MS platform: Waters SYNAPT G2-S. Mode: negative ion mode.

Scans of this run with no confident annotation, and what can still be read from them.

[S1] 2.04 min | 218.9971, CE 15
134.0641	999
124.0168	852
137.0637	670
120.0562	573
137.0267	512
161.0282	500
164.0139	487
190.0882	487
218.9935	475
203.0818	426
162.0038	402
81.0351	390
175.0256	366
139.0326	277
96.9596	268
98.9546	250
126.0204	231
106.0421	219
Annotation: Ion formula probably C7H7O6S-. A better scan would help confirm this. Much of the strong signal is not assigned to this ion.

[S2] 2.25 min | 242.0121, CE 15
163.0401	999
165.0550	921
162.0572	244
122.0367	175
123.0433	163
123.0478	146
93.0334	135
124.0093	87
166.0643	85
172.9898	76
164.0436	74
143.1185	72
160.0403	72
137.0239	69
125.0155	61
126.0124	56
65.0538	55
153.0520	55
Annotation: Ion C9H8NO5S-, likely [M-H]- of C9H9NO5S; structure open. A better scan would help confirm this.
Assigned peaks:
  93.0334 C6H5O- (loss of C3H3NO4S)
  137.0239 C7H5O3- (loss of C2H3NO2S)
  160.0403 C9H6NO2- (loss of H2O3S)
  162.0572 C9H8NO2- (loss of SO3)
  163.0401 C9H7O3- (loss of HNO2S)
Ranked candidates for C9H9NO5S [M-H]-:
  19% (6-methoxy-1H-indol-5-yl) hydrogen sulfate, COc1cc2[nH]ccc2cc1OS(=O)(=O)O
  81% something else

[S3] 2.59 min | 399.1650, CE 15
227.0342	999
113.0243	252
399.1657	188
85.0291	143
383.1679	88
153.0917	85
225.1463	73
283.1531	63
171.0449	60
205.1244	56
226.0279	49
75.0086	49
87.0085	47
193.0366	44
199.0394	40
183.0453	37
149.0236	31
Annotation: Unassigned.

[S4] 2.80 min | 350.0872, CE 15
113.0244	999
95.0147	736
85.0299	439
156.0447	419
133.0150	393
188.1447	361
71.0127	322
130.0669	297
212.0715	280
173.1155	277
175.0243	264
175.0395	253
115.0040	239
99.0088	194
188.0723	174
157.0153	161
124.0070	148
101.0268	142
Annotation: Ion C16H16NO8-, likely [M-H]- of C16H17NO8; structure open.
Assigned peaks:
  71.0127 C3H3O2-
  85.0299 C4H5O2-
  95.0147 C5H3O2-
  99.0088 C4H3O3-
  113.0244 C5H5O3-
  115.0040 C4H3O4-
  130.0669 C9H8N-
  133.0150 C4H5O5-
  156.0447 C10H6NO- (loss of C6H10O7)
  157.0153 C6H5O5- (loss of C10H11NO3)
  175.0243 C6H7O6- (loss of C10H9NO2)
  175.0395 C10H7O3- (loss of C6H9NO5)
  188.0723 C11H10NO2- (loss of C5H6O6)
  212.0715 C13H10NO2- (loss of C3H6O6)
Ranked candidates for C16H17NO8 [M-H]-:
  6% Cc1cc(=O)c2ccccc2n1OC1OC(C(=O)O)C(O)C(O)C1O
  5% Indolylacetylglucuronide, O=C(Cc1c[nH]c2ccccc12)OC1OC(C(=O)O)C(O)C(O)C1O
  4% O=C(O)C1OC(OC2C(=NO)C=Cc3ccccc32)C(O)C(O)C1O
  85% something else

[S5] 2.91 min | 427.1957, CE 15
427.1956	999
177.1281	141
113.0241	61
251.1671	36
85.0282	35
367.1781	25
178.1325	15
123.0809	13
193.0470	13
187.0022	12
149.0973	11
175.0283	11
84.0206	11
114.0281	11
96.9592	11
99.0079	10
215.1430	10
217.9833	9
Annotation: Ion formula probably C21H31O9-. A better scan would help confirm this.
Assigned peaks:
  85.0282 C4H5O2-
  99.0079 C4H3O3-
  113.0241 C5H5O3-
  123.0809 C8H11O-
  149.0973 C10H13O-
  177.1281 C12H17O-
  215.1430 C15H19O-
  251.1671 C15H23O3- (loss of C6H8O6)
  367.1781 C19H27O7- (loss of C2H4O2)
  427.1956 C21H31O9- (precursor)

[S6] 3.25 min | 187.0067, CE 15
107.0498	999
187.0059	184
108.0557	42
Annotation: Likely p-Cresol sulfate, Cc1ccc(OS(=O)(=O)O)cc1 (C7H8O4S, [M-H]-). Class: Organic sulfuric acids and derivatives.
Assigned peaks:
  107.0498 C7H7O- (*Oc1ccc(C)cc1)
  187.0059 C7H7O4S- (precursor)
Ranked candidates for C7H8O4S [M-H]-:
  83% p-Cresol sulfate, Cc1ccc(OS(=O)(=O)O)cc1
  17% something else

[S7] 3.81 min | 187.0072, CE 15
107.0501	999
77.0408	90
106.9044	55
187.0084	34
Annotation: Ion C7H7O4S-, likely [M-H]- of C7H8O4S; structure open.
Assigned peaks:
  77.0408 C6H5- (loss of CH2O4S)
  107.0501 C7H7O- (loss of SO3)
  187.0084 C7H7O4S- (precursor)
Ranked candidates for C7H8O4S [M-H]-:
  37% p-Cresol sulfate, Cc1ccc(OS(=O)(=O)O)cc1
  3% o-cresol sulfate, Cc1ccccc1OS(=O)(=O)O
  60% something else

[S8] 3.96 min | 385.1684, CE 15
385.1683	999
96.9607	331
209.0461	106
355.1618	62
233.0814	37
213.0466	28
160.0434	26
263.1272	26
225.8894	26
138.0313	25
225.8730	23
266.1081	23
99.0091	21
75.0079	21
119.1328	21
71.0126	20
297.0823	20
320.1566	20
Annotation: Ion C19H29O6S-, likely [M-H]- of C19H30O6S; structure open. Class: Steroids and steroid derivatives. A better scan would help confirm this.
Assigned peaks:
  71.0126 C3H3O2-
  75.0079 C2H3O3-
  96.9607 HO4S-
  99.0091 C4H3O3-
  209.0461 C10H9O5- (loss of C9H20OS)
  233.0814 C13H13O4- (loss of C6H16O2S)
  263.1272 C15H19O4- (loss of C4H10O2S)
  297.0823 C14H17O5S- (loss of C5H12O)
  355.1618 C18H27O5S- (loss of CH2O)
  385.1683 C19H29O6S- (precursor)
Ranked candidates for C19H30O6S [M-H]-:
  9% CC12CCC(OS(=O)(=O)O)CC1=CCC1C2CCC2(C)C(O)C(O)CC12
  7% CC12CCC3C(CCC4C(O)C(OS(=O)(=O)O)CCC43C)C1CCC2=O
  7% 11-beta-Hydroxyandrosterone-3-sulfate, CC12CC(O)C3C(CCC4CC(OS(=O)(=O)O)CCC43C)C1CCC2=O
  3% CC12CCC(O)CC1=CC(O)C1C2CCC2(C)C(OS(=O)(=O)O)CCC12
  74% something else

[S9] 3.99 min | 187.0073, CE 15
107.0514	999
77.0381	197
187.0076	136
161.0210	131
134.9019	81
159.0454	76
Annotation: [M-H]- of C7H8O4S; a weak lead is p-Cresol sulfate, Cc1ccc(OS(=O)(=O)O)cc1 or something close to it.
Assigned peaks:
  107.0514 C7H7O- (loss of SO3)
  187.0076 C7H7O4S- (precursor)
Ranked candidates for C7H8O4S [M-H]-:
  43% p-Cresol sulfate, Cc1ccc(OS(=O)(=O)O)cc1
  5% o-cresol sulfate, Cc1ccccc1OS(=O)(=O)O
  3% 4-methylbenzenesulfonoperoxoic acid, Cc1ccc(S(=O)(=O)OO)cc1
  49% something else

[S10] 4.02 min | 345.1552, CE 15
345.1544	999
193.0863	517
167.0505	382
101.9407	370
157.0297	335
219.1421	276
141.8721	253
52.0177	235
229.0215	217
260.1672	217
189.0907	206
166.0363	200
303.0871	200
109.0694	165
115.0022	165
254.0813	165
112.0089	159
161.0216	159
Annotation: Ion formula probably C16H25O8-. A better scan would help confirm this.

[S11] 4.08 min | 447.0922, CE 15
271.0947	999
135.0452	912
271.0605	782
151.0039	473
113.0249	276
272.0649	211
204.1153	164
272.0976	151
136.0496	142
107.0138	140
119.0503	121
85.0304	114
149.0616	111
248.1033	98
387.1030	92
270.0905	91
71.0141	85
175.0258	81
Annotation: Composition C21H19O11-; not identified further.
Assigned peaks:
  71.0141 C3H3O2-
  85.0304 C4H5O2-
  113.0249 C5H5O3-
  119.0503 C8H7O-
  135.0452 C8H7O2-
  149.0616 C9H9O2-
  175.0258 C6H7O6-
  271.0605 C15H11O5- (loss of C6H8O6)

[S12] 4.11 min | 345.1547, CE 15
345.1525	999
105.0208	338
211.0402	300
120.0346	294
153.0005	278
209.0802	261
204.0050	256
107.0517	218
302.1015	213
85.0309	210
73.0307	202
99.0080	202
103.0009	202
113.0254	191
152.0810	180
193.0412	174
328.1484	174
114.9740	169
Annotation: Composition C16H25O8-; not identified further. A better scan would help confirm this.

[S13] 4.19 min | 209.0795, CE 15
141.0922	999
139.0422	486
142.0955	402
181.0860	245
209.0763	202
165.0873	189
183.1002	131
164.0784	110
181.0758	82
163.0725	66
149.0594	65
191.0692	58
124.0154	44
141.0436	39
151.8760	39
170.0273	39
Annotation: Ion formula probably C9H14NaO4-. This ion alone may not settle the call.

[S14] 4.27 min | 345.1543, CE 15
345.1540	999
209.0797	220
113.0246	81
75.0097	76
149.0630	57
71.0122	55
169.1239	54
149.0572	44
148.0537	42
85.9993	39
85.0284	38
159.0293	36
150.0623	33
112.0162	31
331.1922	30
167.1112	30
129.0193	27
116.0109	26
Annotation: Ion formula probably C16H25O8-.

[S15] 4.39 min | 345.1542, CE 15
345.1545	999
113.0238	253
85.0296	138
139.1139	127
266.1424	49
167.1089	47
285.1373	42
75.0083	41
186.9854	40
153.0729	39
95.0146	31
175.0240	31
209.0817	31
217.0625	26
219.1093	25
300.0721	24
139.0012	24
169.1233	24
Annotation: Ion formula probably C16H25O8-.
Assigned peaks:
  75.0083 C2H3O3-
  85.0296 C4H5O2-
  95.0146 C5H3O2-
  113.0238 C5H5O3-
  139.1139 C9H15O-
  167.1089 C10H15O2- (loss of C6H10O6)
  169.1233 C10H17O2- (loss of C6H8O6)
  175.0240 C6H7O6- (loss of C10H18O2)
  209.0817 C11H13O4- (loss of C5H12O4)
  345.1545 C16H25O8- (precursor)
